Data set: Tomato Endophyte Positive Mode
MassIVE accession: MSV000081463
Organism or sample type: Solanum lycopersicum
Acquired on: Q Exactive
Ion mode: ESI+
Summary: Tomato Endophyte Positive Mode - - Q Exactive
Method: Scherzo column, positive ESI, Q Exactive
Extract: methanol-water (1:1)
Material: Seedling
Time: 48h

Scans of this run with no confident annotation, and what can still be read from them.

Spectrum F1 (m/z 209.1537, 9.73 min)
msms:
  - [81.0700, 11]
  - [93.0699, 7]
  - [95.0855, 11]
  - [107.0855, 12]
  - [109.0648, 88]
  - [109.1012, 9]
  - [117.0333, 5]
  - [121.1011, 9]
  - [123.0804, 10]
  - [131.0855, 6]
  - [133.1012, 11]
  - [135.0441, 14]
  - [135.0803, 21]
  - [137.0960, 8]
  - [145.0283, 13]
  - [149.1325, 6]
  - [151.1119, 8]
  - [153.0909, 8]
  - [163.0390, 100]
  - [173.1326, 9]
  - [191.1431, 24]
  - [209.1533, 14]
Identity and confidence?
Ion formula C13H21O2+; adduct and structure open. Possibly formed in the source. Estimated probability 1.00.
Assigned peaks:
- 209.1533: precursor
- 191.1431: C13H19O+ (loss of H2O)
- 173.1326: C13H17+ (loss of 2 H2O)
- 153.0909: C9H13O2+ (loss of C4H8)
- 151.1119: C10H15O+ (loss of C3H6O)
- 149.1325: C11H17+ (loss of C2H4O2)
- 137.0960: C9H13O+ (loss of C4H8O)
- 135.0803: C9H11O+ (loss of C4H10O)
- 133.1012: C10H13+ (loss of C3H8O2)
- 131.0855: C10H11+ (loss of C3H10O2)
- 123.0804: C8H11O+ (loss of C5H10O)
- 121.1011: C9H13+ (loss of C4H8O2)
- 109.1012: C8H13+ (loss of C5H8O2)
- 109.0648: C7H9O+ (loss of C6H12O)
- 107.0855: C8H11+ (loss of C5H10O2)
- 95.0855: C7H11+ (loss of C6H10O2)
- 93.0699: C7H9+ (loss of C6H12O2)
- 81.0700: C6H9+ (loss of C7H12O2)

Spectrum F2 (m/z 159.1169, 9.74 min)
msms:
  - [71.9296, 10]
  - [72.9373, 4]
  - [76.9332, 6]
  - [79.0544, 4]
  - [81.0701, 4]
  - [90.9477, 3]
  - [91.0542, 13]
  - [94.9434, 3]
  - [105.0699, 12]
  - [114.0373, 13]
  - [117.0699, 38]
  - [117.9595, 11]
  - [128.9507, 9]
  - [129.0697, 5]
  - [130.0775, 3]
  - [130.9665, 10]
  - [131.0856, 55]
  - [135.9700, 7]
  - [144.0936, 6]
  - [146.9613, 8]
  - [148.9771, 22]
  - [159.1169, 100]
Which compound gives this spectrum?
Best ion formula, uncertain: C12H15+. Possibly formed in the source. Estimated probability 0.87.
Assigned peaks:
- 159.1169: precursor
- 144.0936: C11H12+•
- 131.0856: C10H11+ (loss of C2H4)
- 129.0697: C10H9+ (loss of C2H6)
- 117.0699: C9H9+ (loss of C3H6)
- 105.0699: C8H9+ (loss of C4H6)
- 91.0542: C7H7+ (loss of C5H8)
- 81.0701: C6H9+ (loss of C6H6)
- 79.0544: C6H7+ (loss of C6H8)

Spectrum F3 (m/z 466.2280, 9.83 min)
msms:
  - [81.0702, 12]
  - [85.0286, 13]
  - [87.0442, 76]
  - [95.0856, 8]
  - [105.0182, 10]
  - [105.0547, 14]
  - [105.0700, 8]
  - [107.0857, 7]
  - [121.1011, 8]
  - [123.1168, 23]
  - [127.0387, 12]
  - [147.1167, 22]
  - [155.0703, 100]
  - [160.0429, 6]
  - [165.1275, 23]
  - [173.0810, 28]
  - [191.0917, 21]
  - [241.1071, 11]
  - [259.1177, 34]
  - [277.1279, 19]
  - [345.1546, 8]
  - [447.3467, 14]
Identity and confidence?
Tentatively CC(O)CC(=O)OC(C)CC(=O)OC(C)CC(=O)OC(C)CC(=O)OC(C)CC(=O)O or a related isomer (C20H32O11, [M+NH4]+). Likely class: Carboxylic acids and derivatives. Estimated probability 0.50.
Assigned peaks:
- 345.1546: C16H25O8+ (loss of C4H11NO3)
- 277.1279: C12H21O7+ (loss of C8H15NO4)
- 259.1177: C12H19O6+
- 241.1071: C12H17O5+
- 191.0917: C8H15O5+
- 173.0810: C8H13O4+
- 165.1275: C11H17O+
- 155.0703: C8H11O3+
- 147.1167: C11H15+
- 127.0387: C6H7O3+
- 123.1168: C9H15+
- 121.1011: C9H13+
- 107.0857: C8H11+
- 105.0700: C8H9+
- 105.0547: C4H9O3+
- 105.0182: C3H5O4+
- 95.0856: C7H11+
- 87.0442: C4H7O2+
- 85.0286: C4H5O2+
- 81.0702: C6H9+
Ranked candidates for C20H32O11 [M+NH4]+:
- CC(O)CC(=O)OC(C)CC(=O)OC(C)CC(=O)OC(C)CC(=O)OC(C)CC(=O)O (41%)
- not listed (59%)

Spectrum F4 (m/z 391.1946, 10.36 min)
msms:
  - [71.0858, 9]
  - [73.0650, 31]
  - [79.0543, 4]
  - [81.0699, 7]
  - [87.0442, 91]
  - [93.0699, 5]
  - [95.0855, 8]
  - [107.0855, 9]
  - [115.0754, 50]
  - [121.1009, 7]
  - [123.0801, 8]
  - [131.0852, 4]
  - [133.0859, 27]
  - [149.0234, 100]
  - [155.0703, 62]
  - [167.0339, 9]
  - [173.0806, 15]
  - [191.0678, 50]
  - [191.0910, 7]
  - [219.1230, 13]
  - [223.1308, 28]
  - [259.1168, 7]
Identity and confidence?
Ion C18H31O9+, likely [M+H]+ of C18H30O9; structure open. Another ion of the same compound would help confirm this. Estimated probability 0.77.
Assigned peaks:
- 259.1168: C12H19O6+ (loss of C6H12O3)
- 219.1230: C10H19O5+ (loss of C8H12O4)
- 191.0910: C8H15O5+
- 173.0806: C8H13O4+
- 167.0339: C8H7O4+
- 155.0703: C8H11O3+
- 149.0234: C8H5O3+
- 133.0859: C6H13O3+
- 131.0852: C10H11+
- 123.0801: C8H11O+
- 121.1009: C9H13+
- 115.0754: C6H11O2+
- 107.0855: C8H11+
- 95.0855: C7H11+
- 93.0699: C7H9+
- 87.0442: C4H7O2+
- 81.0699: C6H9+
- 79.0543: C6H7+
- 73.0650: C4H9O+
- 71.0858: C5H11+

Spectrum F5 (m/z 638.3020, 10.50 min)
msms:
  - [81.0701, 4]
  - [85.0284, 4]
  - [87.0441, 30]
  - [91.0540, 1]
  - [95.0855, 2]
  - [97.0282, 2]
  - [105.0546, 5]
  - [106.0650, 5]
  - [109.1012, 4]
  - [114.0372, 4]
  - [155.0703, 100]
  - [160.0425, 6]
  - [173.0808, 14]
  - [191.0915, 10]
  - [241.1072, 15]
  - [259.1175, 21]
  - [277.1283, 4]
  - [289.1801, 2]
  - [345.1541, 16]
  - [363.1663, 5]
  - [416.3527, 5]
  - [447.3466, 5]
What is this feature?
[M+NH4]+ of C28H44O15, probably CC(O)CC(=O)OC(C)CC(=O)OC(C)CC(=O)OC(C)CC(=O)OC(C)CC(=O)OC(C)CC(=O)OC(C)CC(=O)O. Likely class: Carboxylic acids and derivatives. Estimated probability 0.74.
Assigned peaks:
- 363.1663: C16H27O9+
- 345.1541: C16H25O8+
- 277.1283: C12H21O7+
- 259.1175: C12H19O6+
- 241.1072: C12H17O5+
- 191.0915: C8H15O5+
- 173.0808: C8H13O4+
- 155.0703: C8H11O3+
- 105.0546: C4H9O3+
- 87.0441: C4H7O2+
- 85.0284: C4H5O2+
Ranked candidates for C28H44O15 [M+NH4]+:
- CC(O)CC(=O)OC(C)CC(=O)OC(C)CC(=O)OC(C)CC(=O)OC(C)CC(=O)OC(C)CC(=O)OC(C)CC(=O)O (74%)
- not listed (26%)

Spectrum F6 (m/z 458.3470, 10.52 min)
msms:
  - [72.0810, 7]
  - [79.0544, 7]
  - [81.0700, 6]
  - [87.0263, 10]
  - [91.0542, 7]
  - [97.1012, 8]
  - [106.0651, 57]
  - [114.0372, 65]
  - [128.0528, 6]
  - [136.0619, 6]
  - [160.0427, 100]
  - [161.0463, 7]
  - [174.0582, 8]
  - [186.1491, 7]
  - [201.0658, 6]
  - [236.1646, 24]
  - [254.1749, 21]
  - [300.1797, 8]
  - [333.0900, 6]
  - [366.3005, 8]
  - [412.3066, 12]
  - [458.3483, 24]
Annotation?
Precursor loses C2H6O to 412.3066. Fragments with one fitting formula: 136.0619 C5H6N5+, 106.0651 C7H8N+, 97.1012 C7H13+, 91.0542 C7H7+, 81.0700 C6H9+, 79.0544 C6H7+, 72.0810 C4H10N+. No confident formula. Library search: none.

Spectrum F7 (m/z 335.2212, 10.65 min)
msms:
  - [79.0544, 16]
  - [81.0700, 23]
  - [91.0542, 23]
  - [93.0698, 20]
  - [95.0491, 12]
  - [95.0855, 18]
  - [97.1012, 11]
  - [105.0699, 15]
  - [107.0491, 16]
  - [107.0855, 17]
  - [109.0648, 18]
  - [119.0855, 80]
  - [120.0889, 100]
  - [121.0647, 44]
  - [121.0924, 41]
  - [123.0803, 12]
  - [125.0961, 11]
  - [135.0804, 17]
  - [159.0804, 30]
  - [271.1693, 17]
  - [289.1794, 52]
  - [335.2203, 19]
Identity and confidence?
Ion C20H31O4+, likely [M+H]+ of C20H30O4; structure open. Estimated probability 0.78.
Assigned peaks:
- 335.2203: precursor
- 289.1794: C18H25O3+ (loss of C2H6O)
- 271.1693: C18H23O2+ (loss of C2H8O2)
- 159.0804: C11H11O+ (loss of C9H20O3)
- 135.0804: C9H11O+
- 125.0961: C8H13O+
- 123.0803: C8H11O+
- 121.0647: C8H9O+
- 119.0855: C9H11+
- 109.0648: C7H9O+
- 107.0855: C8H11+
- 107.0491: C7H7O+
- 105.0699: C8H9+
- 97.1012: C7H13+
- 95.0855: C7H11+
- 95.0491: C6H7O+
- 93.0698: C7H9+
- 91.0542: C7H7+
- 81.0700: C6H9+
- 79.0544: C6H7+

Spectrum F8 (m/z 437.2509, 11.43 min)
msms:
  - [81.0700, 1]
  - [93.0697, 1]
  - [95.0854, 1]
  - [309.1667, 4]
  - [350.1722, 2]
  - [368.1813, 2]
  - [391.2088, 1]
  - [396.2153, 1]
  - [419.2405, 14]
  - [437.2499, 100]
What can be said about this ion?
Ion C22H38NaO7+, likely [M+Na]+ of C22H38O7; structure open. Estimated probability 0.85.
Assigned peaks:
- 437.2499: precursor
- 419.2405: C22H36NaO6+ (loss of H2O)
- 391.2088: C20H32NaO6+ (loss of C2H6O)
- 309.1667: C15H26NaO5+ (loss of C7H12O2)
- 95.0854: C7H11+
- 93.0697: C7H9+
- 81.0700: C6H9+

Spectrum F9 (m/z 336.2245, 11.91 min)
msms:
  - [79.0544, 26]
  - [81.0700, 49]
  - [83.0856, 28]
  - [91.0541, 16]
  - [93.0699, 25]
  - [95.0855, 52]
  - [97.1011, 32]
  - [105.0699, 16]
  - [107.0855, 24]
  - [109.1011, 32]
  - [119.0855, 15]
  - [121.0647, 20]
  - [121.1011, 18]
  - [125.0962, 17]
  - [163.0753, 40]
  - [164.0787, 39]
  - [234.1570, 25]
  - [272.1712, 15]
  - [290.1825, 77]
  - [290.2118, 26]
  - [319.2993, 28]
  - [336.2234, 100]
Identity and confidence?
Ion formula C20H31O4+; adduct and structure open. The selected precursor is its M+1 isotope peak. Estimated probability 0.97.

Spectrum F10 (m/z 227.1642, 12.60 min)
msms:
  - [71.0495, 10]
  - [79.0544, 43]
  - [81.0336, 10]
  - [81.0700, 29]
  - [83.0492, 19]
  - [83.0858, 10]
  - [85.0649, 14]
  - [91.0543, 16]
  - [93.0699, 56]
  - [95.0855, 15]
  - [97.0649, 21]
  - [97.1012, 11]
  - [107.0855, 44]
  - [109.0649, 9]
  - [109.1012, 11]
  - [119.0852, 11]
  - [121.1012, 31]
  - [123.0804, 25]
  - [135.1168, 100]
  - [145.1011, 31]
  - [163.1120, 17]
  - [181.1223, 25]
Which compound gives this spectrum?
Tentatively the lipid FA 11:2;O ethyl ester (C13H22O3, [M+H]+). Estimated probability 0.56.
Assigned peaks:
- 181.1223: C11H17O2+ (loss of C2H6O)
- 163.1120: C11H15O+ (loss of C2H8O2)
- 145.1011: C11H13+ (loss of C2H10O3)
- 135.1168: C10H15+ (loss of C3H8O3)
- 123.0804: C8H11O+ (loss of C5H12O2)
- 121.1012: C9H13+ (loss of C4H10O3)
- 119.0852: C9H11+ (loss of C4H12O3)
- 109.1012: C8H13+ (loss of C5H10O3)
- 109.0649: C7H9O+ (loss of C6H14O2)
- 107.0855: C8H11+ (loss of C5H12O3)
- 97.1012: C7H13+ (loss of C6H10O3)
- 97.0649: C6H9O+ (loss of C7H14O2)
- 95.0855: C7H11+ (loss of C6H12O3)
- 93.0699: C7H9+ (loss of C6H14O3)
- 91.0543: C7H7+ (loss of C6H16O3)
- 85.0649: C5H9O+ (loss of C8H14O2)
- 83.0858: C6H11+ (loss of C7H12O3)
- 83.0492: C5H7O+ (loss of C8H16O2)
- 81.0700: C6H9+ (loss of C7H14O3)
- 81.0336: C5H5O+ (loss of C8H18O2)
- 79.0544: C6H7+ (loss of C7H16O3)
- 71.0495: C4H7O+ (loss of C9H16O2)

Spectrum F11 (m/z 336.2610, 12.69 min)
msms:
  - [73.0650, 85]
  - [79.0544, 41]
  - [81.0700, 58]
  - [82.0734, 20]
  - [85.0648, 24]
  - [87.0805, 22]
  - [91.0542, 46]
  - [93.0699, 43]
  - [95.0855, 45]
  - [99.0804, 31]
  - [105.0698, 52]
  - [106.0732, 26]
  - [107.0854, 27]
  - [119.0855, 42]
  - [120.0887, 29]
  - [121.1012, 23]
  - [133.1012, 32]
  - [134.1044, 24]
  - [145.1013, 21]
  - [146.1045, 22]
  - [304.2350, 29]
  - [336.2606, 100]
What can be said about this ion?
Ion formula C21H35O3+; adduct and structure open. The selected precursor is its M+1 isotope peak. Estimated probability 0.98.

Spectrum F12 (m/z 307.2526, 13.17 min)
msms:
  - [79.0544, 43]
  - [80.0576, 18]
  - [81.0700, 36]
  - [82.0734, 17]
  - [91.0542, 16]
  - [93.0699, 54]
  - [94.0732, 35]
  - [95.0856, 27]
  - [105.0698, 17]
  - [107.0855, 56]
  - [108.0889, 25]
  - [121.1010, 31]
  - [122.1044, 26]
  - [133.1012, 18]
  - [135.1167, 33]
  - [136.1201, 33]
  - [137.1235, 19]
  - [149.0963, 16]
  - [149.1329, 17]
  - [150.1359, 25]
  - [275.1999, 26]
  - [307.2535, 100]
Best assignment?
Fragments with one fitting formula: 107.0855 C8H11+, 105.0698 C8H9+, 95.0856 C7H11+, 93.0699 C7H9+, 91.0542 C7H7+, 81.0700 C6H9+, 79.0544 C6H7+. No confident formula. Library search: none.

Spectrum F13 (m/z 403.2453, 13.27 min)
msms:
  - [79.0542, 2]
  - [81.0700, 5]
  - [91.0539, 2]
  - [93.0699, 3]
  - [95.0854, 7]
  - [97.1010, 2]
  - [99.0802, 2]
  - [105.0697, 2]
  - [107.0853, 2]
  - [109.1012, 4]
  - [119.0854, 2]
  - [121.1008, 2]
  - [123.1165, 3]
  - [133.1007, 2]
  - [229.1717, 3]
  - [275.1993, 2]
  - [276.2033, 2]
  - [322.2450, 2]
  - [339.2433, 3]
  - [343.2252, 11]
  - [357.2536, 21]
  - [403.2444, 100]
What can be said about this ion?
Best ion formula, uncertain: C22H36NaO5+. Estimated probability 0.79.
Assigned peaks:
- 403.2444: precursor
- 343.2252: C20H32NaO3+ (loss of C2H4O2)
- 133.1007: C10H13+
- 123.1165: C9H15+
- 121.1008: C9H13+
- 119.0854: C9H11+
- 109.1012: C8H13+
- 107.0853: C8H11+
- 105.0697: C8H9+
- 99.0802: C6H11O+
- 97.1010: C7H13+
- 95.0854: C7H11+
- 93.0699: C7H9+
- 91.0539: C7H7+
- 81.0700: C6H9+
- 79.0542: C6H7+

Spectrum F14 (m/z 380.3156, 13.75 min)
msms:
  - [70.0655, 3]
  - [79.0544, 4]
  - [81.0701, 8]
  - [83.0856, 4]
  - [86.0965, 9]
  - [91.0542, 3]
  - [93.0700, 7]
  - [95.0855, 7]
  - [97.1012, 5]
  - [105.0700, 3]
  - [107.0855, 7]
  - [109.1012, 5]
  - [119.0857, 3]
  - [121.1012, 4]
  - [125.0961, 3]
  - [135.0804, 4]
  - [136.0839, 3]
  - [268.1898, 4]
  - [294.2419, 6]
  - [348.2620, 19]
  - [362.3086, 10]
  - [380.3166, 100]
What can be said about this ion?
Best ion formula, uncertain: C23H42NO3+. Estimated probability 0.81.
Assigned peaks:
- 380.3166: precursor
- 294.2419: C18H32NO2+ (loss of C5H10O)
- 268.1898: C15H26NO3+ (loss of C8H16)
- 135.0804: C9H11O+
- 125.0961: C8H13O+
- 121.1012: C9H13+
- 119.0857: C9H11+
- 109.1012: C8H13+
- 107.0855: C8H11+
- 105.0700: C8H9+
- 97.1012: C7H13+
- 95.0855: C7H11+
- 93.0700: C7H9+
- 91.0542: C7H7+
- 86.0965: C5H12N+
- 83.0856: C6H11+
- 81.0701: C6H9+
- 79.0544: C6H7+
- 70.0655: C4H8N+

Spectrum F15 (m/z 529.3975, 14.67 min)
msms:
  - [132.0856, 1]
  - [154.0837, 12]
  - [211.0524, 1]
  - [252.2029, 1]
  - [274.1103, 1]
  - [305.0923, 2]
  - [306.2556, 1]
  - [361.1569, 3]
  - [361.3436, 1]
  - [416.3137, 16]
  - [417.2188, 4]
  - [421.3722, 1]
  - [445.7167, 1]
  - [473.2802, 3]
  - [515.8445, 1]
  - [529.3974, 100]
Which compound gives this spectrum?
Best ion formula, uncertain: C30H54N2NaO4+. Estimated probability 0.54.
Assigned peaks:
- 529.3974: precursor
- 416.3137: C24H43NNaO3+ (loss of C6H11NO)
- 154.0837: C6H13NNaO2+
